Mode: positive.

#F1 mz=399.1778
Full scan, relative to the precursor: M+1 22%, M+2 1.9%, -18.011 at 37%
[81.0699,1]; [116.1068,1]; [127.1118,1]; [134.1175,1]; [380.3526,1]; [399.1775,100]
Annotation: Tentative composition C21H28NaO6+. Another ion of the same compound would help confirm this. RT 11.5 min. Energy setting: 23.

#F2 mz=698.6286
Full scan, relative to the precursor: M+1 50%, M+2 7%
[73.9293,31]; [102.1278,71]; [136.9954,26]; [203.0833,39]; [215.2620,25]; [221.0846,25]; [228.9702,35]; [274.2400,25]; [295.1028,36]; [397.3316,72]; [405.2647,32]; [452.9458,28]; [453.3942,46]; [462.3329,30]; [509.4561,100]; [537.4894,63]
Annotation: The ion is C42H84NO6+. This scan alone may not settle the call. RT 11.5 min. Energy setting: 23.

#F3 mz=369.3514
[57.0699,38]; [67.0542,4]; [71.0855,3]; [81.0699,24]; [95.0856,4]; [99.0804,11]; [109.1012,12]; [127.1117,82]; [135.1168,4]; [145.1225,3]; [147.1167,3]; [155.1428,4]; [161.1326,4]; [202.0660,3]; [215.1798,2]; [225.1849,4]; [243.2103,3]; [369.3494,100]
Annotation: The ion is C27H45+. This scan alone may not settle the call. The spectrum may be mixed. RT 11.5 min. Energy setting: 23.

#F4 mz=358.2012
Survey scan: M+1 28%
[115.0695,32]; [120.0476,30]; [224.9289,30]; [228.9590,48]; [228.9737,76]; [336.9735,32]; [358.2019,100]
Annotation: Tentative composition C21H28NO4+. This scan alone may not settle the call. RT 11.5 min. Energy setting: 23.

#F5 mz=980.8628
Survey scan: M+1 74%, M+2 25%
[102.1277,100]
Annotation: Tentative composition C63H114NO6+. RT 11.6 min. Energy setting: 23.

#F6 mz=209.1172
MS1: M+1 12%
[135.0804,70] [C9H11O+ (C3H6O2 lost)]; [149.0231,2]; [209.1171,100] [C12H17O3+ (precursor)]
Annotation: Ion C12H17O3+, likely [M+H]+ of C12H16O3; structure open. RT 11.6 min. Energy setting: 23.

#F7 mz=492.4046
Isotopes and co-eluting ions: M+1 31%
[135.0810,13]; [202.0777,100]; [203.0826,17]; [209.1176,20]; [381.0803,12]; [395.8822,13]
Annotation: Tentative composition C30H54NO4+. This scan alone may not settle the call. RT 11.6 min. Energy setting: 23.

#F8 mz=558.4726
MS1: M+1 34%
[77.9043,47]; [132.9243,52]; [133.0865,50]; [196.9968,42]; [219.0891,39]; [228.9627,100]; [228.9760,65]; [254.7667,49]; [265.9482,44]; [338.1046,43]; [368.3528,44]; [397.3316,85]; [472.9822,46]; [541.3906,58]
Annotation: Tentative composition C32H64NO6+. This scan alone may not settle the call. Much of the strong signal is not assigned to this ion. RT 11.6 min. Energy setting: 23.

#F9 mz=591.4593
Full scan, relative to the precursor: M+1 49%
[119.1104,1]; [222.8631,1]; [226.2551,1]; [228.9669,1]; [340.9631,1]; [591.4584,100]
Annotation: The ion is C34H64NaO6+. Another ion of the same compound would help confirm this. RT 11.6 min. Energy setting: 23.

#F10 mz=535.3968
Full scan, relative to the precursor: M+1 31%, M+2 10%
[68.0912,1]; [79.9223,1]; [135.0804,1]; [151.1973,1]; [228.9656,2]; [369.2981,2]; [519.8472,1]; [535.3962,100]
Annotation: Tentative composition C30H56NaO6+. Another ion of the same compound would help confirm this. RT 11.6 min. Energy setting: 23.

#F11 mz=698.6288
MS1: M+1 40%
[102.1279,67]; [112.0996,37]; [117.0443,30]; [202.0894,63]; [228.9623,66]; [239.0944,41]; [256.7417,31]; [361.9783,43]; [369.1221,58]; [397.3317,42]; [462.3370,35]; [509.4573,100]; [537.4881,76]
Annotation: Tentative composition C42H84NO6+. RT 11.7 min. Energy setting: 23.

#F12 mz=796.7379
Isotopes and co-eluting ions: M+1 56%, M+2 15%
[102.1277,100]; [184.0736,14] [C9H12O4+•]; [206.8372,9]; [207.9984,12]; [309.0863,9]; [477.9109,11]; [525.4786,26]; [526.4816,17] [C32H64NO4+]
Annotation: Tentative composition C49H98NO6+. RT 11.7 min. Energy setting: 23.

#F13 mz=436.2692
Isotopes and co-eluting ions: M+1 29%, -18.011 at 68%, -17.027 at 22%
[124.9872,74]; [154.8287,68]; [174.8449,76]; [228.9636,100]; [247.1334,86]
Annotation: Tentative composition C24H38NO6+. Much of the strong signal is not assigned to this ion. RT 11.8 min. Energy setting: 23.

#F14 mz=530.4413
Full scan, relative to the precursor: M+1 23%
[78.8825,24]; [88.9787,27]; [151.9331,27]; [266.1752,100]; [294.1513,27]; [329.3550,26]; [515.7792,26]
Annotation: The ion is C30H60NO6+. This scan alone may not settle the call. Much of the strong signal is not assigned to this ion. RT 11.8 min. Energy setting: 23.

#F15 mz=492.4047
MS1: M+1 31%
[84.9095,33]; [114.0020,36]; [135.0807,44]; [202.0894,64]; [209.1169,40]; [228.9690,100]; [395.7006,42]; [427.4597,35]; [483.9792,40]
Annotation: Tentative composition C30H54NO4+. This scan alone may not settle the call. Much of the strong signal is not assigned to this ion. RT 11.8 min. Energy setting: 23.

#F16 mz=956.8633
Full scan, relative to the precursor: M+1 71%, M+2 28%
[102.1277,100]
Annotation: Tentative composition C61H114NO6+. Likely class: Glycerolipids. RT 11.8 min. Energy setting: 23.

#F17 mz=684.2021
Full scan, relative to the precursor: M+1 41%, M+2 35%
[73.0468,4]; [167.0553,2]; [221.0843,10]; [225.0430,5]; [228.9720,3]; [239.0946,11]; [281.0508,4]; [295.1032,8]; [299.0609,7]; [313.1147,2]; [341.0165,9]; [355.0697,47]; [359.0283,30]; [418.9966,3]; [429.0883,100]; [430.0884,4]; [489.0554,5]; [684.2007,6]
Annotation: Reads as siloxane background ion. RT 11.8 min. Energy setting: 23.

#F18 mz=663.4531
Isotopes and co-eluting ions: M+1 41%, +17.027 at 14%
[380.3513,8]; [381.3555,5]; [495.2654,27] [C30H40O4P+]; [551.3278,79] [C34H48O4P+]; [552.3317,5]; [607.3903,100] [C38H56O4P+ (C4H8 lost)]; [608.3933,3]; [663.4524,34] [C42H64O4P+ (precursor)]
Annotation: Likely Tris(2,4-di-tert-butylphenyl)phosphate, CC(C)(C)c1ccc(OP(=O)(Oc2ccc(C(C)(C)C)cc2C(C)(C)C)Oc2ccc(C(C)(C)C)cc2C(C)(C)C)c(C(C)(C)C)c1 (C42H63O4P, [M+H]+). Likely class: Organic phosphoric acids and derivatives. RT 11.8 min. Energy setting: 23.
Ranked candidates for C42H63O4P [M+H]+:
  Tris(2,4-di-tert-butylphenyl)phosphate, CC(C)(C)c1ccc(OP(=O)(Oc2ccc(C(C)(C)C)cc2C(C)(C)C)Oc2ccc(C(C)(C)C)cc2C(C)(C)C)c(C(C)(C)C)c1: 78%
  not listed: 22%

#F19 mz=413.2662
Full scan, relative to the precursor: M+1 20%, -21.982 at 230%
[67.9158,1]; [114.0207,1]; [121.0833,1]; [148.9493,1]; [189.0159,1] [C8H6NaO4+]; [228.9670,1]; [229.1497,1]; [301.1411,9] [C16H22NaO4+]; [312.9481,1]; [413.2661,100] [C24H38NaO4+ (precursor)]
Annotation: Tentatively Dioctyl Phthalate, CCCCCCCCOC(=O)c1ccccc1C(=O)OCCCCCCCC or a related isomer (C24H38O4, [M+Na]+). Likely class: Benzene and substituted derivatives. RT 11.8 min. Energy setting: 23.
Ranked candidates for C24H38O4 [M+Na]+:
  Dioctyl Phthalate, CCCCCCCCOC(=O)c1ccccc1C(=O)OCCCCCCCC: 61%
  Diisooctyl phthalate, CC(C)CCCCCOC(=O)c1ccccc1C(=O)OCCCCCC(C)C: 7%
  not listed: 32%

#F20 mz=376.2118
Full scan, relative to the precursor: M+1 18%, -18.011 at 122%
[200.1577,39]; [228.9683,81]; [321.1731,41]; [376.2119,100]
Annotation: Tentative composition C21H30NO5+. This scan alone may not settle the call. RT 11.8 min. Energy setting: 23.

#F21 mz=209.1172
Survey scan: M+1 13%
[135.0804,75] [C9H11O+ (C3H6O2 lost)]; [209.1172,100] [C12H17O3+ (precursor)]
Annotation: Ion C12H17O3+, likely [M+H]+ of C12H16O3; structure open. RT 11.8 min. Energy setting: 23.

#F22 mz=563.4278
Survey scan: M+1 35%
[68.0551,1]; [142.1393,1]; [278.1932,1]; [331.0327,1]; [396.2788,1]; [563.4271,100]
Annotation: The ion is C32H60NaO6+. Another ion of the same compound would help confirm this. RT 11.8 min. Energy setting: 23.

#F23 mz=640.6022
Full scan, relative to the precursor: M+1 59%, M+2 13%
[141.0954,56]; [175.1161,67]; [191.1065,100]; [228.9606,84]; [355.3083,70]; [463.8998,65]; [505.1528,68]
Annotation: Tentative composition C43H78NO2+. This scan alone may not settle the call. Much of the strong signal is not assigned to this ion. RT 11.8 min. Energy setting: 23.

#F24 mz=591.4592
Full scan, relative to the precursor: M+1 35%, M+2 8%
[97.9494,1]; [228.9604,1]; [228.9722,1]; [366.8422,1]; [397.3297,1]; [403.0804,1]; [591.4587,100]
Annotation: The ion is C34H64NaO6+. Another ion of the same compound would help confirm this. RT 11.9 min. Energy setting: 23.

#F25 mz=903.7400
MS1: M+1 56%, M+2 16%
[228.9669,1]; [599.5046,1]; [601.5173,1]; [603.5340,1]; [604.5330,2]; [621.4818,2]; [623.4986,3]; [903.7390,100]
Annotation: The ion is C57H100NaO6+. RT 11.9 min. Energy setting: 23.

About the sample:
Organism or sample type: Homo sapiens
Instrument: Thermo Orbitrap Exploris 240
Material: cultured fibroblast cells
Strain: HFF-hTERT fibroblasts
Treatment: mock infection
Time: 24 hours post infection
This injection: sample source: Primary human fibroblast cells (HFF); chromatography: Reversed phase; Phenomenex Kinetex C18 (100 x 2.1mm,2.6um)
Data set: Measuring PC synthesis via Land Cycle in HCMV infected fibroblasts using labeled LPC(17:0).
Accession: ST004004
